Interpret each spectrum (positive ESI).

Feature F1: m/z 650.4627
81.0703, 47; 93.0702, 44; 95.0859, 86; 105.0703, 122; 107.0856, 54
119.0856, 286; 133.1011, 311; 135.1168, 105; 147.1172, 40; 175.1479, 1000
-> C37H64NO8+; most likely C37H60O8 as [M+NH4]+. No structure assigned. Elutes at 451 s.
Peak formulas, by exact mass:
175.1479 C13H19+
147.1172 C11H15+
135.1168 C10H15+
133.1011 C10H13+
119.0856 C9H11+
107.0856 C8H11+
105.0703 C8H9+
95.0859 C7H11+
93.0702 C7H9+
81.0703 C6H9+

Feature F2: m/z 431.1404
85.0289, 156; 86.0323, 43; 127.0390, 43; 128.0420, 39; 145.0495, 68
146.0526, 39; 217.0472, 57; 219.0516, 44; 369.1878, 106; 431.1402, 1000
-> Fragments with one fitting formula: 145.0495 C6H9O4+, 127.0390 C6H7O3+, 85.0289 C4H5O2+. Elutes at 175 s.

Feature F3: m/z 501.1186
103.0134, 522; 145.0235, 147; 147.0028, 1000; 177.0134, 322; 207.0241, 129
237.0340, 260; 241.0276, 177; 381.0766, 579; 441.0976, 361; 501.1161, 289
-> Losses from the precursor: C2H4O2 to 441.0976, C12H20O10 to 177.0134. Elutes at 64 s.

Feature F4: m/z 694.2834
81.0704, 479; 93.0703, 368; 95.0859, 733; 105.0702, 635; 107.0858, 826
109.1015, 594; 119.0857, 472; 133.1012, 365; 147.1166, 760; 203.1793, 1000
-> Fragments with one fitting formula: 147.1166 C11H15+, 133.1012 C10H13+, 119.0857 C9H11+, 109.1015 C8H13+, 107.0858 C8H11+, 105.0702 C8H9+, 95.0859 C7H11+, 93.0703 C7H9+, 81.0704 C6H9+. Elutes at 238 s.

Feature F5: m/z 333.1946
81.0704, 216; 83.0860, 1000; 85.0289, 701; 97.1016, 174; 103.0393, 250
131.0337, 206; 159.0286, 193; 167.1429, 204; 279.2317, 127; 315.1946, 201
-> Fragments with one fitting formula: 167.1429 C11H19O+, 103.0393 C4H7O3+, 97.1016 C7H13+, 85.0289 C4H5O2+, 83.0860 C6H11+, 81.0704 C6H9+. Elutes at 293 s.

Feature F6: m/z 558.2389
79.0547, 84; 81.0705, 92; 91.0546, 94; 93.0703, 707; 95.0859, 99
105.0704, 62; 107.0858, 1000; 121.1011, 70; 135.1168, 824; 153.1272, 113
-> Tentative composition C22H40NO15+. Another ion of the same compound would help confirm this. Elutes at 177 s.
Peak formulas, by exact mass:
153.1272 C10H17O+
135.1168 C10H15+
121.1011 C9H13+
107.0858 C8H11+
105.0704 C8H9+
95.0859 C7H11+
93.0703 C7H9+
91.0546 C7H7+
81.0705 C6H9+
79.0547 C6H7+

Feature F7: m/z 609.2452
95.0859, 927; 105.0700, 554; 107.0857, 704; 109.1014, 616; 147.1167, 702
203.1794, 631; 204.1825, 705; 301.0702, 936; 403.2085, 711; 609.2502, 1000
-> Fragments with one fitting formula: 147.1167 C11H15+, 109.1014 C8H13+, 107.0857 C8H11+, 105.0700 C8H9+, 95.0859 C7H11+. Candidate ion formulas, none certain: C35H38NaO8+ (82% of fragment height). Elutes at 242 s.

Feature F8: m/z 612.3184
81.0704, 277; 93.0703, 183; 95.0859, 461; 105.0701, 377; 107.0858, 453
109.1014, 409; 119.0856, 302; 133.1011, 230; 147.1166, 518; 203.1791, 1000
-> Fragments with one fitting formula: 147.1166 C11H15+, 133.1011 C10H13+, 119.0856 C9H11+, 109.1014 C8H13+, 107.0858 C8H11+, 105.0701 C8H9+, 95.0859 C7H11+, 93.0703 C7H9+, 81.0704 C6H9+. Elutes at 218 s.

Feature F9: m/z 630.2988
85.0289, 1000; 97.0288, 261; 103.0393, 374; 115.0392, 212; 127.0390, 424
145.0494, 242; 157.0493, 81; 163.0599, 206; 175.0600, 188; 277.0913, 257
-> Fragments with one fitting formula: 127.0390 C6H7O3+, 115.0392 C5H7O3+, 103.0393 C4H7O3+, 97.0288 C5H5O2+, 85.0289 C4H5O2+. Elutes at 242 s.

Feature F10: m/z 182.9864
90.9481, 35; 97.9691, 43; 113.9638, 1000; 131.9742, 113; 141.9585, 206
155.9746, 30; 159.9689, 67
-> Likely inorganic or metal-containing ion. Elutes at 16 s.

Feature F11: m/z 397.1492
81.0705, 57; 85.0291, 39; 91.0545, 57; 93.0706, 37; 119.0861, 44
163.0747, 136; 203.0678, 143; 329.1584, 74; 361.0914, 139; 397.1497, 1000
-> Tentative composition C19H25O9+. Another ion of the same compound would help confirm this. Elutes at 176 s.

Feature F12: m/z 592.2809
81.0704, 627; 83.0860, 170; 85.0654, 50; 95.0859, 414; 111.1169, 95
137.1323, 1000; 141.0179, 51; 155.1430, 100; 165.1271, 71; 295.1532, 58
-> Fragments with one fitting formula: 165.1271 C11H17O+, 155.1430 C10H19O+, 137.1323 C10H17+, 111.1169 C8H15+, 95.0859 C7H11+, 83.0860 C6H11+, 81.0704 C6H9+. Elutes at 187 s.

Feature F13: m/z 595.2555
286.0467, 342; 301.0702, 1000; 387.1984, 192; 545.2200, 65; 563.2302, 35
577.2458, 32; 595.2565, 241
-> Candidate ion formulas, none certain: C30H43O10S+ (92% of fragment height). Elutes at 210 s.

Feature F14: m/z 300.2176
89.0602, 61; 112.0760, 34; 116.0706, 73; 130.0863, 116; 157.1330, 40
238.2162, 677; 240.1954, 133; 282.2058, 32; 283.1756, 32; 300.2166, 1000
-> Fragments with one fitting formula: 130.0863 C6H12NO2+, 116.0706 C5H10NO2+, 89.0602 C4H9O2+. Elutes at 155 s.

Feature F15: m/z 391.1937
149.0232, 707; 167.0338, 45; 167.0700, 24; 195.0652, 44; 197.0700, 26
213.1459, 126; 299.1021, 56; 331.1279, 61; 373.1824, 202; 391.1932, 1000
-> Tentative composition C16H32NaO9+. Another ion of the same compound would help confirm this. Elutes at 181 s.
Peak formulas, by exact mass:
391.1932 C16H32NaO9+ (precursor)
213.1459 C10H22NaO3+
195.0652 C10H11O4+
167.0338 C8H7O4+
149.0232 C8H5O3+

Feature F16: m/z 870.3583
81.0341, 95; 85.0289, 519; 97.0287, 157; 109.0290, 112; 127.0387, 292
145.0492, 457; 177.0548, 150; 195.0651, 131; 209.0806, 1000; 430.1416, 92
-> Fragments with one fitting formula: 127.0387 C6H7O3+, 109.0290 C6H5O2+, 97.0287 C5H5O2+, 85.0289 C4H5O2+. Elutes at 182 s.

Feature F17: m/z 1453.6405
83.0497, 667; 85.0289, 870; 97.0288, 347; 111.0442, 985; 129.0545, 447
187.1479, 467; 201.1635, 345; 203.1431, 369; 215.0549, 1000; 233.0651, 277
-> Fragments with one fitting formula: 129.0545 C6H9O3+, 111.0442 C6H7O2+, 97.0288 C5H5O2+, 85.0289 C4H5O2+, 83.0497 C5H7O+. Elutes at 236 s.

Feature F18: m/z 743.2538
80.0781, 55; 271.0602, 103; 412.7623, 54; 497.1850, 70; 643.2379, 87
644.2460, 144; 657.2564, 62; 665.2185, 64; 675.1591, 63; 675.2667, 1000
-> Tentative composition C36H40N4NaO12+. Another ion of the same compound would help confirm this. Elutes at 266 s.
Peak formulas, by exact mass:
657.2564 C35H37N4O9+ (loss of CH3NaO3)
643.2379 C32H36N4NaO9+

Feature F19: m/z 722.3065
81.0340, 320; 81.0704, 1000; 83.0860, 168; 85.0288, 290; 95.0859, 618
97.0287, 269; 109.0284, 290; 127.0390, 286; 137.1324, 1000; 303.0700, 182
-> Candidate ion formulas, none certain: C28H52NO20+ (92% of fragment height). If C28H52NO20+: assigned ions: 137.1324 C10H17+, 127.0390 C6H7O3+, 109.0284 C6H5O2+, 97.0287 C5H5O2+, 95.0859 C7H11+, 85.0288 C4H5O2+, 83.0860 C6H11+, 81.0704 C6H9+, 81.0340 C5H5O+. Elutes at 179 s.

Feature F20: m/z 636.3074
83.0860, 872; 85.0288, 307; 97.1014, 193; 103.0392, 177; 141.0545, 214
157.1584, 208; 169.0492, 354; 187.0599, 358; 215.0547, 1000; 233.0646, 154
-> Fragments with one fitting formula: 157.1584 C10H21O+, 141.0545 C7H9O3+, 103.0392 C4H7O3+, 97.1014 C7H13+, 85.0288 C4H5O2+, 83.0860 C6H11+. Elutes at 190 s.

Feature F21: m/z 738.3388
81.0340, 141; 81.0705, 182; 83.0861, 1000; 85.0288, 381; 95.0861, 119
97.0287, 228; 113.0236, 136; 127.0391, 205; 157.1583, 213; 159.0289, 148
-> Fragments with one fitting formula: 159.0289 C6H7O5+, 127.0391 C6H7O3+, 113.0236 C5H5O3+, 97.0287 C5H5O2+, 95.0861 C7H11+, 85.0288 C4H5O2+, 83.0861 C6H11+, 81.0705 C6H9+, 81.0340 C5H5O+. Candidate ion formulas, none certain: C29H56NO20+ (94% of fragment height). Elutes at 197 s.

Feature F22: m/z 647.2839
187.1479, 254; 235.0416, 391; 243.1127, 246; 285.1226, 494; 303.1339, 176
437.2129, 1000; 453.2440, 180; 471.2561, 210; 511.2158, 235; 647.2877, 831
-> No confident match or formula. Elutes at 237 s.

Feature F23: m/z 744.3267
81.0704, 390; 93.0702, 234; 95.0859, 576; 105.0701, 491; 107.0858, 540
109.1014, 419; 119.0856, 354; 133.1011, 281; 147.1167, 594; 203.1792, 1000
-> Candidate ion formulas, none certain: C31H54NO19+ (97% of fragment height). Top candidate: [M+NH4]+ of C31H50O19. If C31H54NO19+: peaks explained: 203.1792 C15H23+, 147.1167 C11H15+, 133.1011 C10H13+, 119.0856 C9H11+, 109.1014 C8H13+, 107.0858 C8H11+, 105.0701 C8H9+, 95.0859 C7H11+, 93.0702 C7H9+, 81.0704 C6H9+. Elutes at 227 s.

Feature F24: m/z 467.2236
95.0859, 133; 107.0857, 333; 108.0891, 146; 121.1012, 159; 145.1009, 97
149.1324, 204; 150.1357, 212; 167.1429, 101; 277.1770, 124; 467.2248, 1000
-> Fragments with one fitting formula: 167.1429 C11H19O+, 149.1324 C11H17+, 145.1009 C11H13+, 121.1012 C9H13+, 107.0857 C8H11+, 95.0859 C7H11+. Elutes at 216 s.

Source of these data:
Organism or sample type: Stachytarpheta cayennensis
Instrument: Q Exactive
Sample metadata: extract: methanol-water (4:1); method: C18 reverse phase, positive mode, Q Exactive; latitude and longitude as deposited: 21.59 N, 157.96 W; material: plant
Project: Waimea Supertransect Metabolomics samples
